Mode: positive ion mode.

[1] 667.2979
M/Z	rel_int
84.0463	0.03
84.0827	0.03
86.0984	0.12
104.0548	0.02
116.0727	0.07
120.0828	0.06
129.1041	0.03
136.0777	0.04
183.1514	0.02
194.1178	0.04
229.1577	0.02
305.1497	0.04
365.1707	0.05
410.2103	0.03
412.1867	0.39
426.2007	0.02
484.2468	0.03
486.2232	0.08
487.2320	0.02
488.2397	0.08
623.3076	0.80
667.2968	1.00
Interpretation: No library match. Formula candidates: C37H44N2NaO8+ (score 0.10, explains 64%). Precursor loses CO2 to 623.3076. tR 359 s.

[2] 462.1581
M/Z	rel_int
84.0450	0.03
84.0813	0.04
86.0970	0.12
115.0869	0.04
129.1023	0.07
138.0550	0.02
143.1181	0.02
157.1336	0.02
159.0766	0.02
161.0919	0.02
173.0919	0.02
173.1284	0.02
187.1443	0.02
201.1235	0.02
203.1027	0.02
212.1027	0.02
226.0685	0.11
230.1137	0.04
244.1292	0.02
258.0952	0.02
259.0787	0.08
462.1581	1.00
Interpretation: C17H29NNaO12+; most likely C17H29NO12 as [M+Na]+. No structure assigned. Likely class: Organooxygen compounds. This scan alone may not settle the call. tR 126 s.
Peak formulas, by exact mass: 462.1581: C17H29NNaO12+ (precursor) | 259.0787: C9H16NaO7+ | 258.0952: C9H17NNaO6+ | 226.0685: C8H13NNaO5+ | 138.0550: C7H8NO2+ | 86.0970: C5H12N+ | 84.0813: C5H10N+ | 84.0450: C4H6NO+

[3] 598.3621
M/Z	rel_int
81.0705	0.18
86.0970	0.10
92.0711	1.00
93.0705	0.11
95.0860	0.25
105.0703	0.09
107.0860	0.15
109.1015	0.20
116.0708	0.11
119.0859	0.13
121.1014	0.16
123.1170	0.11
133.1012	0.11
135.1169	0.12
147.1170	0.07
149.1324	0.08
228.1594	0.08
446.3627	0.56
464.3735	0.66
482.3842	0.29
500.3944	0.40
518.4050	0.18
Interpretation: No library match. Formula: undetermined. Precursor loses SO3 to 518.4050. Fragments with one fitting formula: 149.1324 C11H17+, 147.1170 C11H15+, 135.1169 C10H15+, 123.1170 C9H15+, 119.0859 C9H11+, 116.0708 C5H10NO2+, 109.1015 C8H13+, 107.0860 C8H11+, 105.0703 C8H9+, 95.0860 C7H11+, 93.0705 C7H9+, 92.0711 C3H10NO2+, 86.0970 C5H12N+. tR 447 s.

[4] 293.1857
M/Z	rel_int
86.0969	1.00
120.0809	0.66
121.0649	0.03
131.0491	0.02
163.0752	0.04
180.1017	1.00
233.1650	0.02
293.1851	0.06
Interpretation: [M+H]+ of C16H24N2O3; probably COC(=O)C(Cc1ccccc1)NC(=O)C(N)CC(C)C or a near isomer. Likely class: Carboxylic acids and derivatives. tR 318 s.
Peak formulas, by exact mass: 293.1851: C16H25N2O3+ (precursor) | 180.1017: C10H14NO2+ | 163.0752: C10H11O2+ | 120.0809: C8H10N+ | 86.0969: C5H12N+
Ranked candidates for C16H24N2O3 [M+H]+: COC(=O)C(Cc1ccccc1)NC(=O)C(N)CC(C)C, p=70% | something else, p=30%

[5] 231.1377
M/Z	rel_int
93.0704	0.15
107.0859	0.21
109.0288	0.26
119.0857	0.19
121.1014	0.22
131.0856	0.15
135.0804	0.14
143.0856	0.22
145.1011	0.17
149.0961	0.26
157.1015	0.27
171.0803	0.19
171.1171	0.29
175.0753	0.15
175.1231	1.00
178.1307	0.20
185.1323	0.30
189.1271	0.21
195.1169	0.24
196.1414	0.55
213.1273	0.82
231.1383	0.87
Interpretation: Composition C15H19O2+; not identified further. tR 413 s.
Peak formulas, by exact mass: 231.1383: C15H19O2+ (precursor) | 213.1273: C15H17O+ loss of H2O | 195.1169: C15H15+ loss of 2 H2O | 189.1271: C13H17O+ loss of C2H2O | 185.1323: C14H17+ loss of CH2O2 | 175.0753: C11H11O2+ loss of C4H8 | 171.1171: C13H15+ loss of C2H4O2 | 171.0803: C12H11O+ loss of C3H8O | 157.1015: C12H13+ loss of C3H6O2 | 143.0856: C11H11+ loss of C4H8O2 | 119.0857: C9H11+ | 109.0288: C6H5O2+ | 107.0859: C8H11+ | 93.0704: C7H9+

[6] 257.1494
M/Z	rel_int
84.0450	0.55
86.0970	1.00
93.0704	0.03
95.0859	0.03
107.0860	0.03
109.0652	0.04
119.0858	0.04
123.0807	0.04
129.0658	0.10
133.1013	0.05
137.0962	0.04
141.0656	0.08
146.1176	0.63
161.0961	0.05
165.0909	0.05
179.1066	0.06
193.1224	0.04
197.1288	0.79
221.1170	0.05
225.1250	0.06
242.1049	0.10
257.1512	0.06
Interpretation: C12H21N2O4+; most likely C12H20N2O4 as [M+H]+. No structure assigned. Likely class: Carboxylic acids and derivatives. tR 284 s.
Peak formulas, by exact mass: 257.1512: C12H21N2O4+ (precursor) | 197.1288: C10H17N2O2+ loss of C2H4O2 | 179.1066: C11H15O2+ loss of CH6N2O2 | 165.0909: C10H13O2+ loss of C2H8N2O2 | 161.0961: C11H13O+ loss of CH8N2O3 | 146.1176: C7H16NO2+ | 141.0656: C6H9N2O2+ | 129.0658: C5H9N2O2+ | 119.0858: C9H11+ | 109.0652: C7H9O+ | 86.0970: C5H12N+ | 84.0450: C4H6NO+

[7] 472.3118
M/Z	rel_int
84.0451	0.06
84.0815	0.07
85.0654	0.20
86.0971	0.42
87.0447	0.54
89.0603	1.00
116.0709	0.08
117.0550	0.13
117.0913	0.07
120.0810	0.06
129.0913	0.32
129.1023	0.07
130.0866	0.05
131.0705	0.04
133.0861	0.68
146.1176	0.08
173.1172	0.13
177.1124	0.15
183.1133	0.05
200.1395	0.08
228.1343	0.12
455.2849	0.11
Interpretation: C22H42N5O6+; most likely C22H41N5O6 as [M+H]+. No structure assigned. This scan alone may not settle the call. tR 322 s.
Peak formulas, by exact mass: 228.1343: C10H18N3O3+ | 200.1395: C9H18N3O2+ | 183.1133: C9H15N2O2+ | 173.1172: C9H17O3+ | 146.1176: C7H16NO2+ | 131.0705: C6H11O3+ | 130.0866: C6H12NO2+ | 129.1023: C6H13N2O+ | 129.0913: C7H13O2+ | 120.0810: C8H10N+ | 117.0913: C6H13O2+ | 117.0550: C5H9O3+ | 116.0709: C5H10NO2+ | 87.0447: C4H7O2+ | 86.0971: C5H12N+ | 85.0654: C5H9O+ | 84.0815: C5H10N+ | 84.0451: C4H6NO+

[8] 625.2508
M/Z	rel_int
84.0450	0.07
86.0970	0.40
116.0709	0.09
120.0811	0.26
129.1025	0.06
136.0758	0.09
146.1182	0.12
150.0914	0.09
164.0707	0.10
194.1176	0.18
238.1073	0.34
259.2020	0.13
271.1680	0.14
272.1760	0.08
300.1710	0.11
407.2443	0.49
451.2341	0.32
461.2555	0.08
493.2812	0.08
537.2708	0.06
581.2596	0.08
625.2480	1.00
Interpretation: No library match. Formula: undetermined. Fragments with one fitting formula: 150.0914 C9H12NO+, 136.0758 C8H10NO+, 129.1025 C6H13N2O+, 120.0811 C8H10N+, 116.0709 C5H10NO2+, 86.0970 C5H12N+, 84.0450 C4H6NO+. tR 291 s.

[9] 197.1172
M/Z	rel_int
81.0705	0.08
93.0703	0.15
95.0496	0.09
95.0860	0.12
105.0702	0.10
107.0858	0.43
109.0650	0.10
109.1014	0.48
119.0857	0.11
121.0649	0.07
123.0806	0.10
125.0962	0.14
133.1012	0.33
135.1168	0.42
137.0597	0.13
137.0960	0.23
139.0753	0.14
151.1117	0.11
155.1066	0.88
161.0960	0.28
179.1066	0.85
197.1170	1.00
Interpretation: [M+H]+ of C11H16O3; best candidate, uncertain: Loliolide, CC1(C)CC(O)CC2(C)OC(=O)C=C12. tR 314 s.
Peak formulas, by exact mass: 197.1170: C11H17O3+ (precursor) | 179.1066: C11H15O2+ loss of H2O | 161.0960: C11H13O+ loss of 2 H2O | 155.1066: C9H15O2+ loss of C2H2O | 151.1117: C10H15O+ loss of CH2O2 | 139.0753: C8H11O2+ loss of C3H6O | 137.0960: C9H13O+ loss of C2H4O2 | 137.0597: C8H9O2+ loss of C3H8O | 135.1168: C10H15+ loss of CH2O3 | 125.0962: C8H13O+ loss of C3H4O2 | 121.0649: C8H9O+ loss of C3H8O2 | 119.0857: C9H11+ loss of C2H6O3 | 109.1014: C8H13+ loss of C3H4O3 | 109.0650: C7H9O+ loss of C4H8O2 | 107.0858: C8H11+ loss of C3H6O3 | 105.0702: C8H9+ loss of C3H8O3 | 95.0860: C7H11+ | 95.0496: C6H7O+ | 93.0703: C7H9+ | 81.0705: C6H9+
Ranked candidates for C11H16O3 [M+H]+: Loliolide, CC1(C)CC(O)CC2(C)OC(=O)C=C12, p=54% | 2-acetyl-4,4,6-trimethylcyclohexane-1,3-dione, CC(=O)C1C(=O)C(C)CC(C)(C)C1=O, p=3% | something else, p=43%

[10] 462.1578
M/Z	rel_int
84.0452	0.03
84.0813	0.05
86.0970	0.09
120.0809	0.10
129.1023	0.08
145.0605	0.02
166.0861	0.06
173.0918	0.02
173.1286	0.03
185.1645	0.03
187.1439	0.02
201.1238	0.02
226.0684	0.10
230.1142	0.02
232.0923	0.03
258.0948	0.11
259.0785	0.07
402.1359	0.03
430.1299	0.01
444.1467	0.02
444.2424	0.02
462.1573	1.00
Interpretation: C17H29NNaO12+; most likely C17H29NO12 as [M+Na]+. No structure assigned. Likely class: Organooxygen compounds. This scan alone may not settle the call. tR 85 s.
Peak formulas, by exact mass: 462.1573: C17H29NNaO12+ (precursor) | 444.1467: C17H27NNaO11+ loss of H2O | 259.0785: C9H16NaO7+ | 258.0948: C9H17NNaO6+ | 226.0684: C8H13NNaO5+ | 166.0861: C9H12NO2+ | 120.0809: C8H10N+ | 86.0970: C5H12N+ | 84.0813: C5H10N+ | 84.0452: C4H6NO+

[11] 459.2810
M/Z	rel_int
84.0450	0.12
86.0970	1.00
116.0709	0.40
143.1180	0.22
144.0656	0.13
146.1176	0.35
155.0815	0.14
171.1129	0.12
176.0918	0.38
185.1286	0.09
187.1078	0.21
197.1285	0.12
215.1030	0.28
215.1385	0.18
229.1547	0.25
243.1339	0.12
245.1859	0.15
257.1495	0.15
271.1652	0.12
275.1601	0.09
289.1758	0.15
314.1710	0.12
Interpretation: Tentative composition C21H39N4O7+. tR 322 s.
Peak formulas, by exact mass: 314.1710: C14H24N3O5+ | 289.1758: C13H25N2O5+ | 275.1601: C12H23N2O5+ | 271.1652: C13H23N2O4+ | 257.1495: C12H21N2O4+ | 245.1859: C12H25N2O3+ | 243.1339: C11H19N2O4+ | 229.1547: C11H21N2O3+ | 215.1385: C10H19N2O3+ | 215.1030: C9H15N2O4+ | 197.1285: C10H17N2O2+ | 187.1078: C8H15N2O3+ | 185.1286: C9H17N2O2+ | 176.0918: C7H14NO4+ | 171.1129: C8H15N2O2+ | 155.0815: C7H11N2O2+ | 146.1176: C7H16NO2+ | 144.0656: C6H10NO3+ | 143.1180: C7H15N2O+ | 116.0709: C5H10NO2+ | 86.0970: C5H12N+ | 84.0450: C4H6NO+

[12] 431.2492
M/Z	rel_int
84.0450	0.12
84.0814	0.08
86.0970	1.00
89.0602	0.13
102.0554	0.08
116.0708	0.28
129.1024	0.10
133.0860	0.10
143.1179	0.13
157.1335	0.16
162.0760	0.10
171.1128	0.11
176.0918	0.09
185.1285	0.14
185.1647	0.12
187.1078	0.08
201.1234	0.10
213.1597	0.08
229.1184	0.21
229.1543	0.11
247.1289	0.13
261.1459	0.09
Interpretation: C19H35N4O7+; most likely C19H34N4O7 as [M+H]+. No structure assigned. tR 222 s.
Peak formulas, by exact mass: 247.1289: C10H19N2O5+ | 229.1543: C11H21N2O3+ | 229.1184: C10H17N2O4+ | 213.1597: C11H21N2O2+ | 201.1234: C9H17N2O3+ | 187.1078: C8H15N2O3+ | 185.1647: C10H21N2O+ | 185.1285: C9H17N2O2+ | 176.0918: C7H14NO4+ | 171.1128: C8H15N2O2+ | 162.0760: C6H12NO4+ | 157.1335: C8H17N2O+ | 143.1179: C7H15N2O+ | 129.1024: C6H13N2O+ | 116.0708: C5H10NO2+ | 102.0554: C4H8NO2+ | 89.0602: C4H9O2+ | 86.0970: C5H12N+ | 84.0814: C5H10N+ | 84.0450: C4H6NO+

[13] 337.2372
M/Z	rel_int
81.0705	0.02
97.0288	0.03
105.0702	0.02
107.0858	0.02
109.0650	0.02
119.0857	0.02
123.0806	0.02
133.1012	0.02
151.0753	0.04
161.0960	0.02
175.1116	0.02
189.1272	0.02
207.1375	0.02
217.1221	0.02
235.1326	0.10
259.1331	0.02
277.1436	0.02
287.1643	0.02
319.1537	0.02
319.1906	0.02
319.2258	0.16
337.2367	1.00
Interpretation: Composition C20H33O4+; not identified further. tR 456 s.
Peak formulas, by exact mass: 337.2367: C20H33O4+ (precursor) | 235.1326: C14H19O3+ | 207.1375: C13H19O2+ | 189.1272: C13H17O+ | 175.1116: C12H15O+ | 161.0960: C11H13O+ | 151.0753: C9H11O2+ | 119.0857: C9H11+ | 109.0650: C7H9O+ | 107.0858: C8H11+ | 105.0702: C8H9+ | 97.0288: C5H5O2+ | 81.0705: C6H9+

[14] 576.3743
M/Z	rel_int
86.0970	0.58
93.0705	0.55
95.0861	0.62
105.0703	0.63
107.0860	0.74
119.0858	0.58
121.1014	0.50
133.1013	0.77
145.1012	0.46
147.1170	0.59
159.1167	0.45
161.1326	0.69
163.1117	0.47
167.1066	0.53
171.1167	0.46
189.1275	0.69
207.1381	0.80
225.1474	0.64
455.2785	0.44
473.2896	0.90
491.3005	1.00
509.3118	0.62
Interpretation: Tentative composition C29H54NO10+. tR 432 s.
Peak formulas, by exact mass: 509.3118: C28H45O8+ loss of CH9NO2 | 491.3005: C28H43O7+ loss of CH11NO3 | 473.2896: C28H41O6+ | 207.1381: C13H19O2+ | 189.1275: C13H17O+ | 171.1167: C13H15+ | 167.1066: C10H15O2+ | 163.1117: C11H15O+ | 161.1326: C12H17+ | 159.1167: C12H15+ | 147.1170: C11H15+ | 119.0858: C9H11+ | 107.0860: C8H11+ | 105.0703: C8H9+ | 95.0861: C7H11+ | 93.0705: C7H9+ | 86.0970: C5H12N+

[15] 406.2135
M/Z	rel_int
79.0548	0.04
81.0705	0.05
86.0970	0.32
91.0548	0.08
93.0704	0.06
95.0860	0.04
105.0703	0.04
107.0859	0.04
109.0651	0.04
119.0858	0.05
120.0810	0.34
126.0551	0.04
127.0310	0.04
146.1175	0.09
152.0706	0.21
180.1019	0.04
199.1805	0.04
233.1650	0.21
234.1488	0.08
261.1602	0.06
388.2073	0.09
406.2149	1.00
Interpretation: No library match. Formula: undetermined. Fragments with one fitting formula: 152.0706 C8H10NO2+, 146.1175 C7H16NO2+, 126.0551 C6H8NO2+, 120.0810 C8H10N+, 119.0858 C9H11+, 109.0651 C7H9O+, 107.0859 C8H11+, 105.0703 C8H9+, 95.0860 C7H11+, 93.0704 C7H9+, 91.0548 C7H7+, 86.0970 C5H12N+. tR 408 s.

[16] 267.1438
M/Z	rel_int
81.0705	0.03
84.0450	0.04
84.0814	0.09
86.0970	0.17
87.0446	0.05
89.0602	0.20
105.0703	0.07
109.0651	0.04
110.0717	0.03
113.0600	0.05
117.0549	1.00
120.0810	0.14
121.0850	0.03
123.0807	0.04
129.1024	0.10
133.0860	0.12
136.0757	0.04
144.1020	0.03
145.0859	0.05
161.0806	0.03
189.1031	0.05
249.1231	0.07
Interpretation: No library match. Formula: undetermined. Fragments with one fitting formula: 129.1024 C6H13N2O+, 120.0810 C8H10N+, 117.0549 C5H9O3+, 89.0602 C4H9O2+, 87.0446 C4H7O2+, 86.0970 C5H12N+, 84.0814 C5H10N+. tR 192 s.

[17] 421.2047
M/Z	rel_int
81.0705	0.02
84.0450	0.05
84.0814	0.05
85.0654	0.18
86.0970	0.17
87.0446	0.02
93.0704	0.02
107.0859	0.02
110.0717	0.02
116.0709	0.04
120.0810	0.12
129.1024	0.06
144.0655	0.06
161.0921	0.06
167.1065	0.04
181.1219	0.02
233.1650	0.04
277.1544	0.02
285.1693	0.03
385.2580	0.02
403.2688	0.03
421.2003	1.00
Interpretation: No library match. Formula: undetermined. Fragments with one fitting formula: 161.0921 C6H13N2O3+, 144.0655 C6H10NO3+, 129.1024 C6H13N2O+, 120.0810 C8H10N+, 116.0709 C5H10NO2+, 110.0717 C5H8N3+, 107.0859 C8H11+, 93.0704 C7H9+, 87.0446 C4H7O2+, 86.0970 C5H12N+, 85.0654 C5H9O+, 84.0814 C5H10N+, 84.0450 C4H6NO+, 81.0705 C6H9+. tR 261 s.

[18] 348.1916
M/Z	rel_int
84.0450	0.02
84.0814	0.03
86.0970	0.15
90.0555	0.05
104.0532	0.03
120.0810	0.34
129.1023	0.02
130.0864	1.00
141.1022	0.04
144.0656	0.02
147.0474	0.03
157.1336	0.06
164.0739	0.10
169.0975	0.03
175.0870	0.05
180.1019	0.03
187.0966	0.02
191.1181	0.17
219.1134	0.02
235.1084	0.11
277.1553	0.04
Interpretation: C18H26N3O4+; most likely C18H25N3O4 as [M+H]+. No structure assigned. tR 279 s.
Peak formulas, by exact mass: 235.1084: C12H15N2O3+ | 191.1181: C11H15N2O+ | 175.0870: C10H11N2O+ | 157.1336: C8H17N2O+ | 141.1022: C7H13N2O+ | 130.0864: C6H12NO2+ | 120.0810: C8H10N+ | 90.0555: C3H8NO2+ | 86.0970: C5H12N+

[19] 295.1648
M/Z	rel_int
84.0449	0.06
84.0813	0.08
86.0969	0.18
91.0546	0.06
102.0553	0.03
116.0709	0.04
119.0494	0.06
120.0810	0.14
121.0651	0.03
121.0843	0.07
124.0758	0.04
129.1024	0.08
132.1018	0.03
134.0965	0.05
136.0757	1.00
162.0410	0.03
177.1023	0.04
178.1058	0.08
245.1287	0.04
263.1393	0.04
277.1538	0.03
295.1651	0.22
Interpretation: [M+H]+ of C15H22N2O4; probably H-Tyr-Ile-OH, CCC(C)C(NC(=O)C(N)Cc1ccc(O)cc1)C(=O)O or a near isomer. tR 195 s.
Peak formulas, by exact mass: 295.1651: C15H23N2O4+ (precursor) | 245.1287: C14H17N2O2+ loss of CH6O2 | 177.1023: C10H13N2O+ | 136.0757: C8H10NO+ | 134.0965: C9H12N+ | 129.1024: C6H13N2O+ | 124.0758: C7H10NO+ | 120.0810: C8H10N+ | 119.0494: C8H7O+ | 116.0709: C5H10NO2+ | 91.0546: C7H7+ | 86.0969: C5H12N+ | 84.0813: C5H10N+ | 84.0449: C4H6NO+
Ranked candidates for C15H22N2O4 [M+H]+: H-Tyr-Ile-OH, CCC(C)C(NC(=O)C(N)Cc1ccc(O)cc1)C(=O)O, p=16% | H-Tyr-Leu-OH, CC(C)CC(NC(=O)C(N)Cc1ccc(O)cc1)C(=O)O, p=9% | something else, p=75%

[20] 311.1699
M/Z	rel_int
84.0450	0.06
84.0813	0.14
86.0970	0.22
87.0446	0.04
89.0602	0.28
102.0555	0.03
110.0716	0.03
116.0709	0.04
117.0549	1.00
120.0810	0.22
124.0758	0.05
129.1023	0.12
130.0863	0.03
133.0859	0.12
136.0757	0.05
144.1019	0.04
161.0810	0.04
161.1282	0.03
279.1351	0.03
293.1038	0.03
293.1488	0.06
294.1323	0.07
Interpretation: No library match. Formula: undetermined. Fragments with one fitting formula: 136.0757 C8H10NO+, 129.1023 C6H13N2O+, 124.0758 C7H10NO+, 120.0810 C8H10N+, 117.0549 C5H9O3+, 89.0602 C4H9O2+, 86.0970 C5H12N+, 84.0813 C5H10N+, 84.0450 C4H6NO+. tR 223 s.

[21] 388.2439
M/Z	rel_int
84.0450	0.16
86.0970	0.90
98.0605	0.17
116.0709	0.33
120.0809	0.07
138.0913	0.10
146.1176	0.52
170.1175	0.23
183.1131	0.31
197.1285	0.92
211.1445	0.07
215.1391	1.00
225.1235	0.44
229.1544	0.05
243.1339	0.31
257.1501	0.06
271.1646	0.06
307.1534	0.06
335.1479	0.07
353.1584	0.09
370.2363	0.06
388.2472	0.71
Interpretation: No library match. Formula candidates: C18H34N3O6+ (score 0.89, explains 92%). The first would be C18H33N3O6 as [M+H]+. Under C18H34N3O6+: peaks explained: 271.1646 C13H23N2O4+, 257.1501 C12H21N2O4+, 243.1339 C11H19N2O4+, 229.1544 C11H21N2O3+, 225.1235 C11H17N2O3+, 215.1391 C10H19N2O3+, 211.1445 C11H19N2O2+, 197.1285 C10H17N2O2+, 183.1131 C9H15N2O2+, 170.1175 C9H16NO2+, 146.1176 C7H16NO2+, 138.0913 C8H12NO+, 120.0809 C8H10N+, 116.0709 C5H10NO2+, 98.0605 C5H8NO+, 86.0970 C5H12N+, 84.0450 C4H6NO+. tR 323 s.

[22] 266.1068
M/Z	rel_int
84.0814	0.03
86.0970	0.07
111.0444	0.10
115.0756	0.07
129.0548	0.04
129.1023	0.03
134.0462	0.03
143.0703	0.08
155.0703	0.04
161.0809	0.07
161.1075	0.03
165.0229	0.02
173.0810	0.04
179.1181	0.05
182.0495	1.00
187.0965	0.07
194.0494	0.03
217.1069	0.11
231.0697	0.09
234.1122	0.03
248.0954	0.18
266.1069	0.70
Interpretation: [M+H]+ of C11H15N5OS; best candidate, uncertain: CSc1nc(NCC=C(C)CO)c2[nH]cnc2n1. tR 279 s.
Peak formulas, by exact mass: 266.1069: C11H16N5OS+ (precursor) | 231.0697: C11H11N4S+ loss of H2O + NH3 | 182.0495: C6H8N5S+ loss of C5H8O | 179.1181: C10H15N2O+ loss of CHN3S | 86.0970: C5H12N+
Ranked candidates for C11H15N5OS [M+H]+: CSc1nc(NCC=C(C)CO)c2[nH]cnc2n1, p=52% | something else, p=48%

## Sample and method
Source given for the study: environmental samples
Acquired on: Q Exactive
This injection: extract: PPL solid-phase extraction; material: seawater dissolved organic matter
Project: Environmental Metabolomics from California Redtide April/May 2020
